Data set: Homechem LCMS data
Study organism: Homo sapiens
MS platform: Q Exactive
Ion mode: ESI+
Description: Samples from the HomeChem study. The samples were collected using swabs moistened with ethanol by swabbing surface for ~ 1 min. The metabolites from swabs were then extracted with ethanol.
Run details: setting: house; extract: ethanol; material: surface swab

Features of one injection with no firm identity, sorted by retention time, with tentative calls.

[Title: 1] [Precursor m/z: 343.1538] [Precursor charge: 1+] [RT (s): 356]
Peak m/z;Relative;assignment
79.054;256;C6H7+
81.070;645;C6H9+
83.086;173;C6H11+
93.070;480;C7H9+
95.085;931;C7H11+
97.101;186;C7H13+
107.086;365;C8H11+
109.101;376;C8H13+
113.096;363;C7H13O+
121.101;999;
123.117;296;C9H15+
125.096;184;
131.085;178;C10H11+
133.101;154;C10H13+
135.117;362;C10H15+
139.112;493;C9H15O+
149.096;268;C10H13O+
149.132;265;C11H17+
167.106;201;C10H15O2+
185.117;188;C10H17O3+
205.195;366;
215.180;208;
233.190;444;
251.200;544;
261.185;251;
279.195;225;
297.206;549;
315.217;908;
END
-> Best ion formula, uncertain: C20H23O5+. This scan alone may not settle the call.

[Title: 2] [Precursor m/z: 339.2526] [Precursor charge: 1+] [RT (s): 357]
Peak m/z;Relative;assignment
79.054;241;C6H7+
81.070;520;C6H9+
83.086;353;C6H11+
91.054;170;C7H7+
93.070;371;C7H9+
95.049;260;C6H7O+
95.085;500;C7H11+
97.065;137;C6H9O+
97.101;283;C7H13+
99.080;255;C6H11O+
105.070;150;C8H9+
107.085;435;C8H11+
109.101;601;C8H13+
111.080;131;C7H11O+
119.085;164;C9H11+
121.101;308;
123.116;131;C9H15+
125.096;252;
133.101;169;C10H13+
135.117;257;C10H15+
145.101;168;C11H13+
149.096;138;C10H13O+
163.111;316;C11H15O+
195.138;163;C12H19O2+
275.200;553;C18H27O2+
293.211;999;C18H29O3+
321.242;191;C20H33O3+
339.252;216;precursor
END
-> Tentatively the lipid FA 18:3;O2 ethyl ester (C20H34O4, [M+H]+).

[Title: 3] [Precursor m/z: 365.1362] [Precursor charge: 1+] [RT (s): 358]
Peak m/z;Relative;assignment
79.054;91;C6H7+
81.070;181;C6H9+
91.054;82;C7H7+
93.070;231;C7H9+
95.049;99;C6H7O+
95.085;155;C7H11+
97.102;84;C7H13+
107.085;158;C8H11+
109.065;76;C7H9O+
109.101;263;C8H13+
119.085;128;C9H11+
121.101;128;
123.080;98;
125.096;91;
133.101;138;C10H13+
135.117;121;C10H15+
137.096;101;C9H13O+
147.117;127;C11H15+
149.096;84;C10H13O+
163.112;126;C11H15O+
173.132;84;C13H17+
179.106;106;C11H15O2+
193.121;157;C12H17O2+
237.184;98;
261.188;77;
319.262;101;
347.257;495;
365.135;999;precursor
END
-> Best ion formula, uncertain: C20H22NaO5+. This scan alone may not settle the call.

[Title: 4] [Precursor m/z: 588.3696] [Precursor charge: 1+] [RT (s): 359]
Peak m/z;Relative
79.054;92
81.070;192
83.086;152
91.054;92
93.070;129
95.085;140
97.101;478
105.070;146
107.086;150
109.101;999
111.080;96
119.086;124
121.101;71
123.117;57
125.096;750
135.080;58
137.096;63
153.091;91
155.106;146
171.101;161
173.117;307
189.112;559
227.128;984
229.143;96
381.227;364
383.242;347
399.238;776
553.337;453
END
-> Fragments with one fitting formula: 173.117 C9H17O3+, 171.101 C9H15O3+, 155.106 C9H15O2+, 137.096 C9H13O+, 123.117 C9H15+, 119.086 C9H11+, 111.080 C7H11O+, 109.101 C8H13+, 107.086 C8H11+, 105.070 C8H9+, 97.101 C7H13+, 95.085 C7H11+, 93.070 C7H9+, 91.054 C7H7+, 83.086 C6H11+, 81.070 C6H9+, 79.054 C6H7+.

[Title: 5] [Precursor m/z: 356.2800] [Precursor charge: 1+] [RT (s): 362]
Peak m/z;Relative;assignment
89.060;357;
93.070;119;C7H9+
95.049;48;C6H7O+
121.065;999;C8H9O+
133.086;169;
139.075;80;C8H11O2+
147.080;53;C10H11O+
165.091;597;C10H13O2+
227.128;849;C12H19O4+
END
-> [M+NH4]+ of C20H34O4; best candidate, uncertain: CC(C)(C)CC(C)(C)c1ccc(OCCOCCOCCO)cc1. Class: Benzene and substituted derivatives.
Chance of each structure for C20H34O4 [M+NH4]+: CC(C)(C)CC(C)(C)c1ccc(OCCOCCOCCO)cc1 (0.63); CCCCCC(C)(C)c1ccc(OCCOCCOCCO)cc1 (0.06); none of these (0.31)

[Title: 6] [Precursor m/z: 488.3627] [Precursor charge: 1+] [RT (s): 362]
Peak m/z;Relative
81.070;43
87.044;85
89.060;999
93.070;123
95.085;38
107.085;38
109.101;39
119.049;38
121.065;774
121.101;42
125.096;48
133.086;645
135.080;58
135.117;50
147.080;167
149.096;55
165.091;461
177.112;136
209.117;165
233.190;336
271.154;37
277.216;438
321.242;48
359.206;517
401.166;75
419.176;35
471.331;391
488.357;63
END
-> Fragments with one fitting formula: 149.096 C10H13O+, 133.086 C6H13O3+, 121.065 C8H9O+, 93.070 C7H9+, 89.060 C4H9O2+, 87.044 C4H7O2+. Commonly read as 133.086 (polyethylene glycol unit), 89.060 (polyethylene glycol unit), though other structures fit.

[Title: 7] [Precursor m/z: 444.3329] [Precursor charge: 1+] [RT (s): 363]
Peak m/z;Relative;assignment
87.044;51;C4H7O2+
89.060;841;
91.054;49;C7H7+
93.070;121;C7H9+
95.085;52;C7H11+
97.101;36;
107.086;36;
119.085;45;C9H11+
121.065;936;C8H9O+
131.085;32;
133.086;566;
135.080;49;
147.080;151;C10H11O+
151.073;74;
165.091;594;C10H13O2+
177.112;87;
177.127;32;
209.116;168;C12H17O3+
227.127;47;C12H19O4+
233.190;225;C16H25O+
244.154;45;C12H22NO4+
251.116;33;
277.216;186;
315.180;999;C16H27O6+
315.217;53;C17H31O5+
427.304;335;C24H43O6+
END
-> Likely CC(C)(C)CC(C)(C)c1ccc(OCCOCCOCCOCCOCCO)cc1 (C24H42O6, [M+NH4]+).
Chance of each structure for C24H42O6 [M+NH4]+: CC(C)(C)CC(C)(C)c1ccc(OCCOCCOCCOCCOCCO)cc1 (0.75); none of these (0.25)

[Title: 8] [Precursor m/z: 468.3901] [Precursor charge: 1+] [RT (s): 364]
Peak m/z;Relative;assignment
83.086;30;
85.101;173;C6H13+
87.044;34;
89.060;999;
97.101;43;C7H13+
105.070;36;
133.086;424;
177.112;125;
257.248;58;C16H33O2+
283.175;115;C12H27O7+
301.274;34;
451.362;189;C24H51O7+
END
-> Likely formula C24H50O7 ([M+NH4]+, ion C24H54NO7+).
Chance of each structure for C24H50O7 [M+NH4]+: Hexaethylene glycol monododecyl ether, CCCCCCCCCCCCOCCOCCOCCOCCOCCOCCO (0.38); CCCCCCCCCCC(C)OCCOCCOCCOCCOCCOCCO (in silico) (0.05); none of these (0.57)

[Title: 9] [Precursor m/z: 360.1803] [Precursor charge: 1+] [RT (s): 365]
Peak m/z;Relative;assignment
85.000;49;
88.038;52;
105.033;800;C7H5O+
106.050;149;
111.874;52;
163.075;999;C10H11O2+
196.177;59;
END
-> [M+NH4]+ of C20H22O5; best candidate, uncertain: Di(propylene glycol) dibenzoate, CC(COCC(C)OC(=O)c1ccccc1)OC(=O)c1ccccc1. Class: Benzene and substituted derivatives.
Chance of each structure for C20H22O5 [M+NH4]+: Di(propylene glycol) dibenzoate, CC(COCC(C)OC(=O)c1ccccc1)OC(=O)c1ccccc1 (0.51); 2-(2-benzoyloxypropoxy)propyl benzoate, CC(COC(=O)c1ccccc1)OCC(C)OC(=O)c1ccccc1 (0.20); 2-(1-benzoyloxypropan-2-yloxy)propyl benzoate, CC(COC(=O)c1ccccc1)OC(C)COC(=O)c1ccccc1 (0.11); 3-(3-benzoyloxypropoxy)propyl benzoate, O=C(OCCCOCCCOC(=O)c1ccccc1)c1ccccc1 (0.05); none of these (0.13)

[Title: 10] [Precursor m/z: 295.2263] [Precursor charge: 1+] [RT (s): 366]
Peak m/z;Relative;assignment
79.054;343;C6H7+
81.034;269;C5H5O+
81.070;540;C6H9+
83.049;166;C5H7O+
91.054;315;C7H7+
93.070;520;C7H9+
95.049;388;C6H7O+
95.085;377;C7H11+
99.080;154;C6H11O+
105.070;290;C8H9+
107.085;357;C8H11+
109.101;312;C8H13+
119.085;278;C9H11+
121.101;219;
125.096;236;
127.112;193;C8H15O+
133.101;548;C10H13+
135.117;182;C10H15+
137.096;193;C9H13O+
147.117;235;C11H15+
151.112;781;C10H15O+
161.132;232;C12H17+
165.127;174;C11H17O+
179.143;159;C12H19O+
249.184;154;C16H25O2+
249.221;136;C17H29O+
277.216;999;C18H29O2+
295.228;401;precursor
END
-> Likely formula C18H30O3 ([M+H]+, ion C18H31O3+).

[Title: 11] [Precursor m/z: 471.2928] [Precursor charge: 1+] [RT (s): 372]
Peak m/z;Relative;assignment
79.054;173;C6H7+
81.070;103;C6H9+
83.086;213;C6H11+
91.054;31;
93.070;104;C7H9+
95.085;46;C7H11+
97.101;780;C7H13+
107.085;423;C8H11+
109.101;70;C8H13+
111.080;69;C7H11O+
117.069;37;
121.101;38;
125.096;999;
135.080;267;
143.106;30;
153.091;209;C9H13O2+
171.101;58;C9H15O3+
171.138;91;C10H19O2+
177.089;38;
217.143;349;C11H21O4+
471.293;514;precursor
END
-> Best ion formula, uncertain: C25H43O8+. Another ion of the same compound would help confirm this.

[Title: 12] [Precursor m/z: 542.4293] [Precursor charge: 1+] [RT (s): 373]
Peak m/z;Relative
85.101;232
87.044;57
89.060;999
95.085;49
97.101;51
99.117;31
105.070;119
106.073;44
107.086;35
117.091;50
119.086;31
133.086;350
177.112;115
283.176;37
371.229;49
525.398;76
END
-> Fragments with one fitting formula: 133.086 C6H13O3+, 117.091 C6H13O2+, 105.070 C8H9+, 97.101 C7H13+, 89.060 C4H9O2+, 87.044 C4H7O2+, 85.101 C6H13+. Commonly read as 133.086 (polyethylene glycol unit), 89.060 (polyethylene glycol unit), though other structures fit.

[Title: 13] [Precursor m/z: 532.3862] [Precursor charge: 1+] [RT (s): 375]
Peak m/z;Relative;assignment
81.070;32;
83.085;43;C6H11+
95.085;72;C7H11+
97.101;81;C7H13+
107.085;35;
109.064;30;
109.101;41;C8H13+
121.065;345;C8H9O+
125.096;103;
147.080;47;C10H11O+
149.096;999;C10H13O+
189.112;76;C9H17O4+
189.127;46;C13H17O+
191.143;33;
207.138;103;C13H19O2+
227.128;83;C12H19O4+
245.138;90;C12H21O5+
497.346;35;
END
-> Best ion formula, uncertain: C28H54NO8+.

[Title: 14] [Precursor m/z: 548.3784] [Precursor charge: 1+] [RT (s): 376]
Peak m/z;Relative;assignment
79.054;82;C6H7+
81.070;147;C6H9+
83.086;255;C6H11+
93.070;48;C7H9+
95.085;45;C7H11+
97.101;801;C7H13+
107.085;232;C8H11+
109.101;141;C8H13+
111.081;45;C7H11O+
121.101;42;
125.096;999;
127.112;343;C8H15O+
135.080;75;
143.107;95;C8H15O2+
153.091;136;C9H13O2+
171.101;134;C9H15O3+
189.112;702;C9H17O4+
199.134;49;
201.148;286;C11H21O3+
227.128;593;C12H19O4+
245.138;149;C12H21O5+
263.143;42;C19H19O+
321.734;47;
343.247;301;C19H35O5+
369.227;336;
371.242;382;C20H35O6+
387.237;348;C20H35O7+
513.342;339;C28H49O8+
END
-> Best ion formula, uncertain: C28H54NO9+.

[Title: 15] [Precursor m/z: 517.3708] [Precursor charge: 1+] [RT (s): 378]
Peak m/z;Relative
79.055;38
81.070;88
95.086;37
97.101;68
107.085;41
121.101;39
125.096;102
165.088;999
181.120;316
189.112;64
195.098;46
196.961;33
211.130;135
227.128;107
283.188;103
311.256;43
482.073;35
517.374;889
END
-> Best ion formula, uncertain: C28H53O8+. This scan alone may not settle the call. Some main peaks are unassigned, so the spectrum may be mixed.

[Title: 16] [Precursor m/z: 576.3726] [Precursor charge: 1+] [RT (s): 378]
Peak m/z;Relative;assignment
79.054;69;C6H7+
81.070;55;C6H9+
83.086;105;C6H11+
93.070;48;C7H9+
97.101;489;C7H13+
107.085;165;C8H11+
109.101;83;C8H13+
125.096;683;
127.112;134;C8H15O+
135.080;75;
143.106;43;C8H15O2+
153.091;105;C9H13O2+
171.101;177;C9H15O3+
189.112;597;C9H17O4+
201.148;37;
227.128;999;C12H19O4+
245.138;80;C12H21O5+
353.232;47;C20H33O5+
371.242;480;C20H35O6+
397.221;373;
415.232;262;C21H35O8+
541.336;247;C29H49O9+
END
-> Best ion formula, uncertain: C29H54NO10+.

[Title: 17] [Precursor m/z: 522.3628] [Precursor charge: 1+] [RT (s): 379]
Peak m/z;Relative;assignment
81.070;54;C6H9+
83.086;73;C6H11+
93.070;51;C7H9+
95.086;455;C7H11+
97.101;106;C7H13+
107.085;120;C8H11+
109.101;108;C8H13+
111.081;56;C7H11O+
121.065;40;C8H9O+
125.096;258;
135.080;57;
141.091;34;
153.091;70;C9H13O2+
159.101;62;C8H15O3+
171.138;41;C10H19O2+
203.128;44;C10H19O4+
217.143;171;C11H21O4+
413.253;999;
END
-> Best ion formula, uncertain: C26H52NO9+.

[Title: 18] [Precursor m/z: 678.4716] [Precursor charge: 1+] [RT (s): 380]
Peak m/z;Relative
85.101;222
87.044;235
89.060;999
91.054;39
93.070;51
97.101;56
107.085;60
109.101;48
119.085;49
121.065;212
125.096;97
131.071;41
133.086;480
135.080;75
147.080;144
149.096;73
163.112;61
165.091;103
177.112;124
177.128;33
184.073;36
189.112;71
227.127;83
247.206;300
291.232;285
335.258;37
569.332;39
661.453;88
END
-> Fragments with one fitting formula: 163.112 C11H15O+, 149.096 C10H13O+, 133.086 C6H13O3+, 121.065 C8H9O+, 107.085 C8H11+, 97.101 C7H13+, 93.070 C7H9+, 89.060 C4H9O2+, 87.044 C4H7O2+, 85.101 C6H13+. Commonly read as 133.086 (polyethylene glycol unit), 89.060 (polyethylene glycol unit), though other structures fit.

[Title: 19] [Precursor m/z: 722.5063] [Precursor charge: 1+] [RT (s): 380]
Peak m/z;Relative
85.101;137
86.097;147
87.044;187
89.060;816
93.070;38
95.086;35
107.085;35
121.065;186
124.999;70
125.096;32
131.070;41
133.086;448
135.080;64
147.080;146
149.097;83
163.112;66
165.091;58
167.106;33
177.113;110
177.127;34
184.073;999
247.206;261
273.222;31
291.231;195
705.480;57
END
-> Fragments with one fitting formula: 163.112 C11H15O+, 149.097 C10H13O+, 133.086 C6H13O3+, 121.065 C8H9O+, 89.060 C4H9O2+, 87.044 C4H7O2+, 86.097 C5H12N+, 85.101 C6H13+. Commonly read as 133.086 (polyethylene glycol unit), 89.060 (polyethylene glycol unit), though other structures fit.
